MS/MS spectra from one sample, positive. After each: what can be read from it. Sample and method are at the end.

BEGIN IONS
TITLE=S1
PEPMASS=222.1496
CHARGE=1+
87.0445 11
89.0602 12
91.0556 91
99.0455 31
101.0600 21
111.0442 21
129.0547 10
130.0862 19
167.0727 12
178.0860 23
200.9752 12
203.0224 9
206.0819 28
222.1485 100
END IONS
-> Fragments: 178.0860 C10H12NO2+, 111.0442 C6H7O2+, 101.0600 C5H9O2+. Tentative composition C13H20NO2+. Retention 53 s.

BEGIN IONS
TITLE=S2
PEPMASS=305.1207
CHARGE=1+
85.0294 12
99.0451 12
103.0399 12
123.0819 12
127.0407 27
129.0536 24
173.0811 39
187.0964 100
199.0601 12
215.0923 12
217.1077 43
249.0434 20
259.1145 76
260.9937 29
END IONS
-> Low-mass fragments fit 103.0399 C4H7O3+. Retention 53 s.

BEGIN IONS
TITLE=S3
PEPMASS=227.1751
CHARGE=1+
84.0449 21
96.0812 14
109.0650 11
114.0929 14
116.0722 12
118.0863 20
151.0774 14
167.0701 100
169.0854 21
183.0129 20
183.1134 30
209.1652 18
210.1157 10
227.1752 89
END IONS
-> Mass differences fit H2O to 209.1652. Ion formula C12H23N2O2+; adduct and structure open. This scan alone may not settle the call. Retention 56 s.

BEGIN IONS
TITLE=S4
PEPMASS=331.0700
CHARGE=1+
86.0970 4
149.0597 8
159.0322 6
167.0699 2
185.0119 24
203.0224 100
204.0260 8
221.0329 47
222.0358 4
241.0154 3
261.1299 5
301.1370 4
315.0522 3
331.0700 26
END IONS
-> Mass differences fit C6H10O4 to 185.0119. Ranked ion formulas (unconfirmed): C11H15N4O6S+, score 0.34. Retention 58 s.

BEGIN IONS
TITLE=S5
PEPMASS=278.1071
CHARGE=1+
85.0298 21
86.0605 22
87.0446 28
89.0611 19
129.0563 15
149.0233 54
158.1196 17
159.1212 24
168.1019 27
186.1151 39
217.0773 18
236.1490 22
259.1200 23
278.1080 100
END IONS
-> Low-mass fragments fit 87.0446 C4H7O2+, 86.0605 C4H8NO+. Retention 60 s.

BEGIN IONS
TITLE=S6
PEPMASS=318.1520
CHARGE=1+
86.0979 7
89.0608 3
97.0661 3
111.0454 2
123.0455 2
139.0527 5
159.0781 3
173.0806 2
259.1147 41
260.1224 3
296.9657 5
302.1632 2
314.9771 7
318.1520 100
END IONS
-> Ranked ion formulas (unconfirmed): C18H24NO2S+, score 0.09. Retention 62 s.

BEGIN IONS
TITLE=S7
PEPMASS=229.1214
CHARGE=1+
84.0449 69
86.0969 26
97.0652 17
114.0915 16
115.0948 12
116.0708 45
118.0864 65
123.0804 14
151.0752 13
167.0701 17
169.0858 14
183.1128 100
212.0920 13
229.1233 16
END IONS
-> Mass differences fit C6H6 to 151.0752. Low-mass fragments fit 97.0652 C6H9O+, 86.0969 C5H12N+. Possible markers: 86.0969 (leucine or isoleucine immonium). Retention 63 s.

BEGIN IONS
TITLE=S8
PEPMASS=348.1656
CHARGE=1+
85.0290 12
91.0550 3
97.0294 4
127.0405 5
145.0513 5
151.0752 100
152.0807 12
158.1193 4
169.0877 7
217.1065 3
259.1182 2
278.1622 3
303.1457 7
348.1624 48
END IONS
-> Assigned ions: 303.1457 C14H23O7+, 151.0752 C9H11O2+, 85.0290 C4H5O2+. Likely COc1cc(CCO)ccc1OC1OC(CO)C(O)C(O)C1O or a close isomer (C15H22O8, [M+NH4]+). Likely class: Organooxygen compounds. Retention 66 s.
Possible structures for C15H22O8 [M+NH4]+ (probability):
- COc1cc(CCO)ccc1OC1OC(CO)C(O)C(O)C1O 12%
- COc1cc(CCOC2OC(CO)C(O)C(O)C2O)ccc1O 8%
- COc1ccc(CCO)cc1OC1OC(CO)C(O)C(O)C1O (in silico) 3%
- none of these 77%

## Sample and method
Source given for the study: environmental samples
Instrument: Q Exactive
Material: surface swab
Setting: roommates apartment
Extract: 50% ethanol swab
Data set: MS Human Habitat Group 4
